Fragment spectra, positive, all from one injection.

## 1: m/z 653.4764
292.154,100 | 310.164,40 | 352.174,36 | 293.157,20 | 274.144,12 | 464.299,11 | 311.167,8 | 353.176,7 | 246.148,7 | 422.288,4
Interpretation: Tentative composition C36H65N2O8+. A better scan would help confirm this. Elutes at 13.5 min.
Peak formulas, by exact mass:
  m/z 464.299 C26H42NO6+
  m/z 422.288 C24H40NO5+
  m/z 352.174 C18H26NO6+
  m/z 310.164 C16H24NO5+
  m/z 292.154 C16H22NO4+
  m/z 274.144 C16H20NO3+
  m/z 246.148 C15H20NO2+

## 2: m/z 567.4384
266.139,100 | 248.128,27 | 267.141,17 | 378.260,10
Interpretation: C32H59N2O6+; most likely C32H55NO6 as [M+NH4]+. No structure assigned. Elutes at 13.6 min.
Peak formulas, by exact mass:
  m/z 378.260 C22H36NO4+
  m/z 266.139 C14H20NO4+
  m/z 248.128 C14H18NO3+

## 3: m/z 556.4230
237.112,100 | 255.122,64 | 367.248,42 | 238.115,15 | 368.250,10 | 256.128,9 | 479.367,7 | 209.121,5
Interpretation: C31H58NO7+; most likely C31H54O7 as [M+NH4]+. No structure assigned. Elutes at 13.7 min.
Peak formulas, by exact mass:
  m/z 479.367 C29H51O5+
  m/z 367.248 C21H35O5+
  m/z 255.122 C13H19O5+
  m/z 237.112 C13H17O4+

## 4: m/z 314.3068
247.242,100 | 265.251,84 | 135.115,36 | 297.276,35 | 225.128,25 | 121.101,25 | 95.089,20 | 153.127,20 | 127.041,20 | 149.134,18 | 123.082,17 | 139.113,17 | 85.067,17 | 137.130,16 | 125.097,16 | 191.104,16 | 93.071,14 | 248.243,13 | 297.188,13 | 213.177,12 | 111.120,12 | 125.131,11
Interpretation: A weak lead: FA 18:1 methyl ester, C19H36O2, [M+NH4]+. Elutes at 13.6 min.
Peak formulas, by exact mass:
  m/z 297.276 C19H37O2+
  m/z 265.251 C18H33O+
  m/z 247.242 C18H31+
  m/z 153.127 C10H17O+
  m/z 149.134 C11H17+
  m/z 137.130 C10H17+
  m/z 135.115 C10H15+
  m/z 125.131 C9H17+
  m/z 125.097 C8H13O+
  m/z 121.101 C9H13+
  m/z 93.071 C7H9+

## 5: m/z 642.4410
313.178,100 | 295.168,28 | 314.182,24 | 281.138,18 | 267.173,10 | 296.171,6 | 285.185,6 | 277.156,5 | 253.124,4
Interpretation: Tentative composition C38H60NO7+. A better scan would help confirm this. Elutes at 13.5 min.
Peak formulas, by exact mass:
  m/z 313.178 C20H25O3+
  m/z 295.168 C20H23O2+
  m/z 285.185 C19H25O2+
  m/z 281.138 C15H21O5+
  m/z 277.156 C20H21O+
  m/z 267.173 C19H23O+
  m/z 253.124 C17H17O2+

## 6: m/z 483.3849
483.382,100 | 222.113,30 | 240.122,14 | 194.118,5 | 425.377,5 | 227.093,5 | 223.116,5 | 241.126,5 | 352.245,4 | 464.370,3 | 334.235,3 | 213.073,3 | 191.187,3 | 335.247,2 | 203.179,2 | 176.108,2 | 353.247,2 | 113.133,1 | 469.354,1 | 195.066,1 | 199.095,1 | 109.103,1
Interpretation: Tentative composition C32H51O3+. A better scan would help confirm this. Elutes at 13.6 min.

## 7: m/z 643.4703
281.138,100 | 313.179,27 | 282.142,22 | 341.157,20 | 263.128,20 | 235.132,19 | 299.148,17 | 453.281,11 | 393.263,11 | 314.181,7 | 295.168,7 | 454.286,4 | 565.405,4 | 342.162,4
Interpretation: Tentative composition C38H63N2O6+. This ion alone may not settle the call. Elutes at 13.5 min.
Peak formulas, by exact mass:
  m/z 565.405 C35H53N2O4+
  m/z 393.263 C23H37O5+
  m/z 341.157 C24H21O2+
  m/z 313.179 C20H25O3+
  m/z 299.148 C15H23O6+
  m/z 295.168 C20H23O2+
  m/z 281.138 C15H21O5+
  m/z 263.128 C15H19O4+
  m/z 235.132 C14H19O3+

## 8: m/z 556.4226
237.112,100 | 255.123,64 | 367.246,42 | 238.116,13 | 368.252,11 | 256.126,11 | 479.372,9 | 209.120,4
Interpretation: C31H58NO7+; most likely C31H54O7 as [M+NH4]+. No structure assigned. Elutes at 13.7 min.
Peak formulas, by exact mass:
  m/z 479.372 C29H51O5+
  m/z 367.246 C21H35O5+
  m/z 255.123 C13H19O5+
  m/z 237.112 C13H17O4+

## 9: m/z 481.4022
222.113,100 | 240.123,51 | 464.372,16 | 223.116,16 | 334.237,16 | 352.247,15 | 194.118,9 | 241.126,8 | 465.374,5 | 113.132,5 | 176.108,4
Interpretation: C28H53N2O4+; most likely C28H49NO4 as [M+NH4]+. No structure assigned. A better scan would help confirm this. Elutes at 13.5 min.
Peak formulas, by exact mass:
  m/z 464.372 C28H50NO4+
  m/z 352.247 C20H34NO4+
  m/z 240.123 C12H18NO4+
  m/z 222.113 C12H16NO3+
  m/z 194.118 C11H16NO2+
  m/z 176.108 C11H14NO+
  m/z 113.132 C8H17+

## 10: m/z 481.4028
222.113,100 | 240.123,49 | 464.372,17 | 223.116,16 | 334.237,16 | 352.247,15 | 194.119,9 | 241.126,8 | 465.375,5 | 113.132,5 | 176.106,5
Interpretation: C28H53N2O4+; most likely C28H49NO4 as [M+NH4]+. No structure assigned. A better scan would help confirm this. Elutes at 13.5 min.
Peak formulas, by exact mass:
  m/z 464.372 C28H50NO4+
  m/z 352.247 C20H34NO4+
  m/z 240.123 C12H18NO4+
  m/z 222.113 C12H16NO3+
  m/z 194.119 C11H16NO2+
  m/z 176.106 C11H14NO+
  m/z 113.132 C8H17+

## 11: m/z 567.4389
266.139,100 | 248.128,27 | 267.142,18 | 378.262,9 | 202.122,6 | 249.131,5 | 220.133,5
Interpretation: C32H59N2O6+; most likely C32H55NO6 as [M+NH4]+. No structure assigned. Elutes at 13.6 min.
Peak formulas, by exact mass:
  m/z 378.262 C22H36NO4+
  m/z 266.139 C14H20NO4+
  m/z 248.128 C14H18NO3+
  m/z 220.133 C13H18NO2+
  m/z 202.122 C13H16NO+

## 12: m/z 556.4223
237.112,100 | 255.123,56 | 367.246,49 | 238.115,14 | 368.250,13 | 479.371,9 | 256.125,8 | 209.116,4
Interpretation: C31H58NO7+; most likely C31H54O7 as [M+NH4]+. No structure assigned. A better scan would help confirm this. Elutes at 13.6 min.
Peak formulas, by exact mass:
  m/z 479.371 C29H51O5+
  m/z 367.246 C21H35O5+
  m/z 255.123 C13H19O5+
  m/z 237.112 C13H17O4+
  m/z 209.116 C12H17O3+

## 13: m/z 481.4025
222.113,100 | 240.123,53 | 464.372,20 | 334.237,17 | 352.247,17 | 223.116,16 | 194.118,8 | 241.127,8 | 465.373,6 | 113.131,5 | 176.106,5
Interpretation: C28H53N2O4+; most likely C28H49NO4 as [M+NH4]+. No structure assigned. A better scan would help confirm this. Elutes at 13.5 min.
Peak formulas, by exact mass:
  m/z 464.372 C28H50NO4+
  m/z 352.247 C20H34NO4+
  m/z 240.123 C12H18NO4+
  m/z 222.113 C12H16NO3+
  m/z 194.118 C11H16NO2+
  m/z 176.106 C11H14NO+
  m/z 113.131 C8H17+

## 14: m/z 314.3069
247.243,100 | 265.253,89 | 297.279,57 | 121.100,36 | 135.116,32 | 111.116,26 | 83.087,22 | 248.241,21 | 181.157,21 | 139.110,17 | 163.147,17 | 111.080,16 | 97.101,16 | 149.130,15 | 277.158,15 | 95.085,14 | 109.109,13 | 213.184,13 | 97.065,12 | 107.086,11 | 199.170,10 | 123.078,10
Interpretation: A weak lead: FA 18:1 methyl ester, C19H36O2, [M+NH4]+. Elutes at 13.6 min.
Peak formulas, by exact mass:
  m/z 297.279 C19H37O2+
  m/z 265.253 C18H33O+
  m/z 247.243 C18H31+
  m/z 213.184 C13H25O2+
  m/z 199.170 C12H23O2+
  m/z 163.147 C12H19+
  m/z 149.130 C11H17+
  m/z 139.110 C9H15O+
  m/z 135.116 C10H15+
  m/z 121.100 C9H13+
  m/z 111.116 C8H15+
  m/z 111.080 C7H11O+
  m/z 107.086 C8H11+
  m/z 97.101 C7H13+
  m/z 97.065 C6H9O+
  m/z 95.085 C7H11+
  m/z 83.087 C6H11+

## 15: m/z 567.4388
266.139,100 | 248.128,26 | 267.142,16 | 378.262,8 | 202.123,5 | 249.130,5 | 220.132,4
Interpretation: C32H59N2O6+; most likely C32H55NO6 as [M+NH4]+. No structure assigned. Elutes at 13.6 min.
Peak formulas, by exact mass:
  m/z 378.262 C22H36NO4+
  m/z 266.139 C14H20NO4+
  m/z 248.128 C14H18NO3+
  m/z 220.132 C13H18NO2+
  m/z 202.123 C13H16NO+

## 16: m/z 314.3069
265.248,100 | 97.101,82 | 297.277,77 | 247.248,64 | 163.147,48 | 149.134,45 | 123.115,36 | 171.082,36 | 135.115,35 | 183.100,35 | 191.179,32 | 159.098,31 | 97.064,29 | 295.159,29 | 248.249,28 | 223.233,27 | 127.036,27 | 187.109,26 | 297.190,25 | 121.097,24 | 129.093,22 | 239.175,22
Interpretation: Tentative composition C19H40NO2+. Much of the strong signal is not assigned to this ion. Elutes at 13.7 min.

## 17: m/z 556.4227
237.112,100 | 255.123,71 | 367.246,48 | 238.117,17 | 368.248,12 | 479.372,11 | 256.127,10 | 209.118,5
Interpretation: C31H58NO7+; most likely C31H54O7 as [M+NH4]+. No structure assigned. A better scan would help confirm this. Elutes at 13.7 min.
Peak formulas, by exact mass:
  m/z 479.372 C29H51O5+
  m/z 367.246 C21H35O5+
  m/z 255.123 C13H19O5+
  m/z 237.112 C13H17O4+
  m/z 209.118 C12H17O3+

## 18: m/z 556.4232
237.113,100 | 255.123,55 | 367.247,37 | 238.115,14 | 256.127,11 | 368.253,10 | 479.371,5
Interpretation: C31H58NO7+; most likely C31H54O7 as [M+NH4]+. No structure assigned. Elutes at 13.7 min.
Peak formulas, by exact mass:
  m/z 479.371 C29H51O5+
  m/z 367.247 C21H35O5+
  m/z 255.123 C13H19O5+
  m/z 237.113 C13H17O4+

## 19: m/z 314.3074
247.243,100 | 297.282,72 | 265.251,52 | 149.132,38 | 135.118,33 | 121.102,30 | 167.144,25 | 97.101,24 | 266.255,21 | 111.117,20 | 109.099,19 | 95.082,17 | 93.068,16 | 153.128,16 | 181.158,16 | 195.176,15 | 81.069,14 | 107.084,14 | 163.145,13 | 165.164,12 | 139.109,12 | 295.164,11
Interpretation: A weak lead: FA 18:1 methyl ester, C19H36O2, [M+NH4]+. Elutes at 13.6 min.
Peak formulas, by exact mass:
  m/z 265.251 C18H33O+
  m/z 247.243 C18H31+
  m/z 167.144 C11H19O+
  m/z 165.164 C12H21+
  m/z 153.128 C10H17O+
  m/z 149.132 C11H17+
  m/z 135.118 C10H15+
  m/z 121.102 C9H13+
  m/z 111.117 C8H15+
  m/z 109.099 C8H13+
  m/z 107.084 C8H11+
  m/z 97.101 C7H13+
  m/z 93.068 C7H9+
  m/z 81.069 C6H9+

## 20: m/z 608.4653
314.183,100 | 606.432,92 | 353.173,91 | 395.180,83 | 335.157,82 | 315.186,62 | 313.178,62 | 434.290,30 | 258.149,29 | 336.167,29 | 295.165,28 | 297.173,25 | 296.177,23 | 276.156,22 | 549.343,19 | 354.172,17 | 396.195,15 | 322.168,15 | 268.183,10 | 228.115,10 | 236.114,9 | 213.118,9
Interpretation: Tentative composition C34H62N3O6+. This ion alone may not settle the call. Elutes at 13.5 min.
Peak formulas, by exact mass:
  m/z 434.290 C25H40NO5+
  m/z 353.173 C17H25N2O6+
  m/z 315.186 C22H23N2+
  m/z 296.177 C18H22N3O+
  m/z 295.165 C15H23N2O4+
  m/z 258.149 C16H20NO2+
  m/z 236.114 C9H18NO6+
  m/z 228.115 C13H14N3O+

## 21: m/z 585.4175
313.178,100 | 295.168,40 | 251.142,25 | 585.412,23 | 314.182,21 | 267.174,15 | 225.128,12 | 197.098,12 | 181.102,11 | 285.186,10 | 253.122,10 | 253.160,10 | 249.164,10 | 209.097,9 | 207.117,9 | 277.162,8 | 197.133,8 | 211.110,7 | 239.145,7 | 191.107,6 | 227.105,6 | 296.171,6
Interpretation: Tentative composition C36H57O6+. Elutes at 13.5 min.
Peak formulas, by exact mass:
  m/z 585.412 C36H57O6+ precursor
  m/z 313.178 C20H25O3+
  m/z 295.168 C20H23O2+
  m/z 285.186 C19H25O2+
  m/z 277.162 C13H25O6+
  m/z 267.174 C19H23O+
  m/z 253.160 C18H21O+
  m/z 253.122 C17H17O2+
  m/z 251.142 C18H19O+
  m/z 249.164 C19H21+
  m/z 239.145 C17H19O+
  m/z 227.105 C15H15O2+
  m/z 225.128 C16H17O+
  m/z 211.110 C15H15O+
  m/z 209.097 C15H13O+
  m/z 207.117 C16H15+
  m/z 197.133 C15H17+
  m/z 191.107 C12H15O2+
  m/z 181.102 C14H13+

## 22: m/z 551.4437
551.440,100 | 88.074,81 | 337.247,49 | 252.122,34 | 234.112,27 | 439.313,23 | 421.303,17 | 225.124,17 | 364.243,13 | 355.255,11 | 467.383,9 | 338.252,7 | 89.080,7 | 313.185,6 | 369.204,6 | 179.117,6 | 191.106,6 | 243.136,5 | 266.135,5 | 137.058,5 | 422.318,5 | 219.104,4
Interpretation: Small ions: 88.074 C4H10NO+. Formula candidates: C32H59N2O5+ (score 0.11, explains 88%). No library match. Elutes at 13.5 min.

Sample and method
Species: Euphorbia weberbaueri
Instrument: Maxis II q-TOF
Preparation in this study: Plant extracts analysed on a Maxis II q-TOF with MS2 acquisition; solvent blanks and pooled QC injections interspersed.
Dataset: Various plant parts
Tags: Euphorbia, LC-MS
